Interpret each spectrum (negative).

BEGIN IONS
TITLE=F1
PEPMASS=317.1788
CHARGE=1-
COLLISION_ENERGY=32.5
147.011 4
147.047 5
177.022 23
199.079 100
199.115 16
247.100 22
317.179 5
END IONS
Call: Candidate ion formulas, none certain: C16H29O4S- 0.47. Retention 85 s.

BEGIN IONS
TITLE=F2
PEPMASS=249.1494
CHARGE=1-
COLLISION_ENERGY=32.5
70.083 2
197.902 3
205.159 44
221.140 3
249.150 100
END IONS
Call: Likely formula C15H22O3 ([M-H]-, ion C15H21O3-). Confidence 0.74. Retention 77 s.
Peak assignments: 205.159 = C14H21O- loss of CO2; 249.150 = C15H21O3- precursor

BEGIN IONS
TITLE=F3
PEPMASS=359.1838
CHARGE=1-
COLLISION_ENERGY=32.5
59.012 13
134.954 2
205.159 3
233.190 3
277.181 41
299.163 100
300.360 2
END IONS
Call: Ion formula probably C19H28NaO5-. Another ion of the same compound would help confirm this. Confidence 0.81. Retention 89 s.
Peak assignments: 277.181 = C17H25O3- loss of C2H3NaO2; 299.163 = C17H24NaO3- loss of C2H4O2

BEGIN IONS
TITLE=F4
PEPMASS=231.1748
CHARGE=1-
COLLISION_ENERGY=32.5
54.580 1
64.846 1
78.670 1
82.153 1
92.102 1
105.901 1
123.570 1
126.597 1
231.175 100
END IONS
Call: Ion formula C16H23O-; adduct and structure open. May be an in-source fragment. Retention 89 s.

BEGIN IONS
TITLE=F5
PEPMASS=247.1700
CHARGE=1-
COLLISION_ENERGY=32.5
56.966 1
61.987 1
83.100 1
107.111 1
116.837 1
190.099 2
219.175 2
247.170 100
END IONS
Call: Ion formula probably C16H23O2-. Confidence 0.52. Retention 88 s.
Peak assignments: 190.099 = C12H14O2-•; 219.175 = C15H23O- loss of CO; 247.170 = C16H23O2- precursor

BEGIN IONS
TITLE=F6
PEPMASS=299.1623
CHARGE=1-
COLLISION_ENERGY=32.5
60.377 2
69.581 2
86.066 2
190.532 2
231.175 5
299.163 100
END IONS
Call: Ion formula probably C17H24NaO3-. Another ion of the same compound would help confirm this. Retention 89 s.

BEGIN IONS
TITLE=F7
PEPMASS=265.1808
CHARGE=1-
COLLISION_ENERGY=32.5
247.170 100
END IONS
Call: Likely formula C16H26O3 ([M-H]-, ion C16H25O3-). Confidence 0.79. Retention 88 s.
Peak assignments: 247.170 = C16H23O2- loss of H2O
Structure candidates for C16H26O3 [M-H]-, most likely first: 1-(3,5-ditert-butyl-4-hydroxyphenyl)ethane-1,2-diol, CC(C)(C)c1cc(C(O)CO)cc(C(C)(C)C)c1O, p=0.19; something else, p=0.81

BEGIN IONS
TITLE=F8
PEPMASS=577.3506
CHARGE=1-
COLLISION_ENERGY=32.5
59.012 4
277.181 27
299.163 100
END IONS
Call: Not annotated. Retention 90 s.

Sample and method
Organism: Homo sapiens
Acquired on: Thermo Q Exactive Orbitrap
Run details: material: cultured CD34+-derived reticulocytes; method: lipidomics, negative mode; extract: MeOH:MeCN:H2O (5:3:2)
Title: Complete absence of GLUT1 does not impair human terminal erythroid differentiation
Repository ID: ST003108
